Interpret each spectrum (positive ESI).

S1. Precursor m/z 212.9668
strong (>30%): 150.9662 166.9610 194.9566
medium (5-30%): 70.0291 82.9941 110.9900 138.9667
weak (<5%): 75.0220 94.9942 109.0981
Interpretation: [M+H]+ of C8H4O3S2; best candidate, uncertain: Tropodithietic Acid, O=C(O)c1c(=O)cccc2ssc12. Class: Tropones. (p = 0.62). RT = 253 s.
Peak formulas, by exact mass: 82.9941 C4H3S+; 110.9900 C5H3OS+
Possible structures for C8H4O3S2 [M+H]+ (probability): 62% Tropodithietic Acid, O=C(O)c1c(=O)cccc2ssc12; 3% Thiotropocin, O=c1osc2c(=S)cccc(O)c12; 3% O=C(O)c1csc2sccc2c1=O (in silico); 32% none of these

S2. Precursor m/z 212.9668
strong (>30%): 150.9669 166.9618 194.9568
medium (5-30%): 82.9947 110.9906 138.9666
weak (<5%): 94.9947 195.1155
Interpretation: [M+H]+ of C8H4O3S2; best candidate, uncertain: Tropodithietic Acid, O=C(O)c1c(=O)cccc2ssc12. Class: Tropones. (p = 0.62). RT = 253 s.
Peak formulas, by exact mass: 82.9947 C4H3S+; 110.9906 C5H3OS+
Possible structures for C8H4O3S2 [M+H]+ (probability): 62% Tropodithietic Acid, O=C(O)c1c(=O)cccc2ssc12; 3% Thiotropocin, O=c1osc2c(=S)cccc(O)c12; 3% O=C(O)c1csc2sccc2c1=O (in silico); 32% none of these

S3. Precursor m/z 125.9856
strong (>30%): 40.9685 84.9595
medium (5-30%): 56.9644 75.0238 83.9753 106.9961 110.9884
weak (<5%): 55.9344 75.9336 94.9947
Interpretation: Reads as inorganic or metal-containing ion. (p = 0.80). RT = 254 s

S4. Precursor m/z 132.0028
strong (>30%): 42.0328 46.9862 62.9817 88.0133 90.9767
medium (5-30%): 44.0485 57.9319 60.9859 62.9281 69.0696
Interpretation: Reads as inorganic or metal-containing ion. (p = 0.80). RT = 255 s

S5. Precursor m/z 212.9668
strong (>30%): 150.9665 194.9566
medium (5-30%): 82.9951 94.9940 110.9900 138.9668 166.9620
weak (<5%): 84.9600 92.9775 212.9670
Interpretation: [M+H]+ of C8H4O3S2; best candidate, uncertain: Tropodithietic Acid, O=C(O)c1c(=O)cccc2ssc12. Class: Tropones. (p = 0.62). RT = 256 s.
Peak formulas, by exact mass: 82.9951 C4H3S+; 94.9940 C5H3S+; 110.9900 C5H3OS+; 212.9670 C8H5O3S2+ (precursor)
Possible structures for C8H4O3S2 [M+H]+ (probability): 62% Tropodithietic Acid, O=C(O)c1c(=O)cccc2ssc12; 3% Thiotropocin, O=c1osc2c(=S)cccc(O)c12; 3% O=C(O)c1csc2sccc2c1=O (in silico); 32% none of these

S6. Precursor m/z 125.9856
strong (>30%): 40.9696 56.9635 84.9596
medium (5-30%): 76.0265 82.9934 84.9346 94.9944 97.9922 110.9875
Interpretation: Reads as inorganic or metal-containing ion. (p = 0.80). RT = 256 s

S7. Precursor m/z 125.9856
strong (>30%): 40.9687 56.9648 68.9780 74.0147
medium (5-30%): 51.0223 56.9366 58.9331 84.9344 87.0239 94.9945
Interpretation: Reads as inorganic or metal-containing ion. A better scan would help confirm this. (p = 0.68). RT = 256 s

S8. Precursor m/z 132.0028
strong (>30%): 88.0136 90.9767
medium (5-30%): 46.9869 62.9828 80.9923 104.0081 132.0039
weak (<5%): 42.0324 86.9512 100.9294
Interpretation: Reads as inorganic or metal-containing ion. A better scan would help confirm this. (p = 0.78). RT = 257 s

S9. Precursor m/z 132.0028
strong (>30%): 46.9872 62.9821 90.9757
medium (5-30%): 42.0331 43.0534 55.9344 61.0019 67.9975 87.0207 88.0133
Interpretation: Reads as inorganic or metal-containing ion. (p = 0.80). RT = 257 s

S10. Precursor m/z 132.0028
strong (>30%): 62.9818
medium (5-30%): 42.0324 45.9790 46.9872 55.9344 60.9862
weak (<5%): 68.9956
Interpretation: Reads as inorganic or metal-containing ion. (p = 0.80). RT = 257 s

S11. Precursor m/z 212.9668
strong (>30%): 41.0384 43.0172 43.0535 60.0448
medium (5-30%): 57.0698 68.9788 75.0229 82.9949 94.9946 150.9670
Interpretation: Tentative composition C8H5O3S2+. RT = 260 s

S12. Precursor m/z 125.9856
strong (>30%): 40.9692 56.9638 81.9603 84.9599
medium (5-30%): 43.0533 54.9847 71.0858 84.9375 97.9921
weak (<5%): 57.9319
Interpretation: Reads as inorganic or metal-containing ion. (p = 0.80). RT = 260 s

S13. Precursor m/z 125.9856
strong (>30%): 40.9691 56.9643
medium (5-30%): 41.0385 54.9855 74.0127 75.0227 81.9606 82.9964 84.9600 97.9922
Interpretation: Reads as inorganic or metal-containing ion. A better scan would help confirm this. (p = 0.66). RT = 260 s

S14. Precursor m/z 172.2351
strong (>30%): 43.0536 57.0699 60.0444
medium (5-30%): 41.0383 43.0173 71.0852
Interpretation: Unassigned. RT = 261 s

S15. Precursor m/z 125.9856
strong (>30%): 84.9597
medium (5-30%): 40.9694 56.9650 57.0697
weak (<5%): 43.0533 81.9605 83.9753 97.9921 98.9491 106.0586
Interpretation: Reads as inorganic or metal-containing ion. (p = 0.80). RT = 263 s

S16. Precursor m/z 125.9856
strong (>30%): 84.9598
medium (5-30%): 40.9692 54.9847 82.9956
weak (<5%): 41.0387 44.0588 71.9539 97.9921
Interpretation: Reads as inorganic or metal-containing ion. A better scan would help confirm this. (p = 0.77). RT = 263 s

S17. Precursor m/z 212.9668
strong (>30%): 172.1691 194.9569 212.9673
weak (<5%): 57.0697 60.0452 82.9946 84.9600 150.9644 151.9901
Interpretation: Composition C8H5O3S2+; not identified further. Much of the strong signal is not assigned to this ion. RT = 263 s

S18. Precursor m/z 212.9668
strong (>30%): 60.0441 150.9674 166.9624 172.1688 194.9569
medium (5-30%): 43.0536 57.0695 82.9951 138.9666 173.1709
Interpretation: Tentatively Tropodithietic Acid, O=C(O)c1c(=O)cccc2ssc12 or a related isomer (C8H4O3S2, [M+H]+). (p = 0.67). RT = 264 s.
Peak formulas, by exact mass: 82.9951 C4H3S+
Possible structures for C8H4O3S2 [M+H]+ (probability): 43% Tropodithietic Acid, O=C(O)c1c(=O)cccc2ssc12; 3% Thiotropocin, O=c1cccc(S)c2soc(=O)c12; 54% none of these

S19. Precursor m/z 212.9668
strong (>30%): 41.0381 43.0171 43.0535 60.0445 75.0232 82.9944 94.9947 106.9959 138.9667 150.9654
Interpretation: [M+H]+ of C8H4O3S2, probably Tropodithietic Acid, O=C(O)c1c(=O)cccc2ssc12. Class: Tropones. (p = 0.72). RT = 264 s.
Peak formulas, by exact mass: 82.9944 C4H3S+; 94.9947 C5H3S+
Possible structures for C8H4O3S2 [M+H]+ (probability): 72% Tropodithietic Acid, O=C(O)c1c(=O)cccc2ssc12; 12% Thiotropocin, O=c1osc2c(=S)cccc(O)c12; 16% none of these

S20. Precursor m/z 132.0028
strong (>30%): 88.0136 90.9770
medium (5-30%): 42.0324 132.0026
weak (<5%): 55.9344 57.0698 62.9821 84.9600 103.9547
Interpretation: Reads as inorganic or metal-containing ion. A better scan would help confirm this. (p = 0.77). RT = 264 s

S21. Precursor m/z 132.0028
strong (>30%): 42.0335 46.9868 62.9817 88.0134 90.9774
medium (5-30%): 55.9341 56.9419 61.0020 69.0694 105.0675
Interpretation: Reads as inorganic or metal-containing ion. (p = 0.80). RT = 264 s

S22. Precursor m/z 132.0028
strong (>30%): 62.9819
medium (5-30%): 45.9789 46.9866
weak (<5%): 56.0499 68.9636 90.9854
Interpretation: Reads as inorganic or metal-containing ion. (p = 0.80). RT = 264 s

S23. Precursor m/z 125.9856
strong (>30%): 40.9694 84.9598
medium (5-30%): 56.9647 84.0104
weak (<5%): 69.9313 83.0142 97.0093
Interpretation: Reads as inorganic or metal-containing ion. (p = 0.80). RT = 268 s

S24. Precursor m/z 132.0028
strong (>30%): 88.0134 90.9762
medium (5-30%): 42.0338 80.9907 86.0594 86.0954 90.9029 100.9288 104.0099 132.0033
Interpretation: Reads as inorganic or metal-containing ion. A better scan would help confirm this. (p = 0.78). RT = 268 s

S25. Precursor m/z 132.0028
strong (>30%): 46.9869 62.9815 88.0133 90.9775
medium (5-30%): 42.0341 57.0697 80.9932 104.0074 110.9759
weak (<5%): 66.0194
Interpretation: Reads as inorganic or metal-containing ion. (p = 0.80). RT = 268 s

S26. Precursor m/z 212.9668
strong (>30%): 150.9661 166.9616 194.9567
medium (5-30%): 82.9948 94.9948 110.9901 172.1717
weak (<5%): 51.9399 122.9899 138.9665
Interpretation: [M+H]+ of C8H4O3S2; best candidate, uncertain: Tropodithietic Acid, O=C(O)c1c(=O)cccc2ssc12. Class: Tropones. (p = 0.62). RT = 268 s.
Peak formulas, by exact mass: 82.9948 C4H3S+; 94.9948 C5H3S+; 110.9901 C5H3OS+
Possible structures for C8H4O3S2 [M+H]+ (probability): 62% Tropodithietic Acid, O=C(O)c1c(=O)cccc2ssc12; 3% Thiotropocin, O=c1osc2c(=S)cccc(O)c12; 3% O=C(O)c1csc2sccc2c1=O (in silico); 32% none of these

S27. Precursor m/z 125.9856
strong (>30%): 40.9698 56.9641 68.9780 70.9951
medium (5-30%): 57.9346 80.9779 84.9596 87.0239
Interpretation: Reads as inorganic or metal-containing ion. A better scan would help confirm this. (p = 0.71). RT = 270 s

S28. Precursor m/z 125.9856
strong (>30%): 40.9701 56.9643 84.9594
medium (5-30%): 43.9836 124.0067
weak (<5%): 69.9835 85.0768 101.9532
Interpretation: Reads as inorganic or metal-containing ion. (p = 0.80). RT = 271 s

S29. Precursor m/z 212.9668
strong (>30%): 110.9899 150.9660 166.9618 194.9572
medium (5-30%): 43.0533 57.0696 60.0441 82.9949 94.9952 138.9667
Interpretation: [M+H]+ of C8H4O3S2; best candidate, uncertain: Tropodithietic Acid, O=C(O)c1c(=O)cccc2ssc12. Class: Tropones. (p = 0.61). RT = 271 s.
Peak formulas, by exact mass: 82.9949 C4H3S+; 94.9952 C5H3S+; 110.9899 C5H3OS+
Possible structures for C8H4O3S2 [M+H]+ (probability): 61% Tropodithietic Acid, O=C(O)c1c(=O)cccc2ssc12; 3% Thiotropocin, O=c1osc2c(=S)cccc(O)c12; 3% O=C(O)c1csc2sccc2c1=O (in silico); 33% none of these

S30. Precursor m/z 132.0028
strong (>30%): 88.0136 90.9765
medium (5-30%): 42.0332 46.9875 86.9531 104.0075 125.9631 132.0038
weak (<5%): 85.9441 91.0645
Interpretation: Reads as inorganic or metal-containing ion. A better scan would help confirm this. (p = 0.78). RT = 271 s

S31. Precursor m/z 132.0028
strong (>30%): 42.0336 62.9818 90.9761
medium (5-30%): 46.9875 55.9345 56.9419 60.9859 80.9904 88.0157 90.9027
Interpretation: Reads as inorganic or metal-containing ion. (p = 0.80). RT = 272 s

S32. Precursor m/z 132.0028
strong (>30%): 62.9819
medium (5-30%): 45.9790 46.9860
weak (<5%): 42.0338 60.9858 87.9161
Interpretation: Reads as inorganic or metal-containing ion. (p = 0.80). RT = 272 s

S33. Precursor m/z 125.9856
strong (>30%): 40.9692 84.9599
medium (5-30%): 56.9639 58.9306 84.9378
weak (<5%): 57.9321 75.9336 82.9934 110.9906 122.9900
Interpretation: Reads as inorganic or metal-containing ion. (p = 0.80). RT = 273 s

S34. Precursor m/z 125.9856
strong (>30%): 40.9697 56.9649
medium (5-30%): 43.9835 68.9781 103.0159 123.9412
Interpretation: Reads as inorganic or metal-containing ion. A better scan would help confirm this. (p = 0.77). RT = 273 s

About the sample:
Sample origin: Phaeobacter piscinae
Acquired on: 6540 Q-TOF LC/MS
Genome: PRJNA266107
Genotype: wild type
Time: 72 h
Strain: S26
Study: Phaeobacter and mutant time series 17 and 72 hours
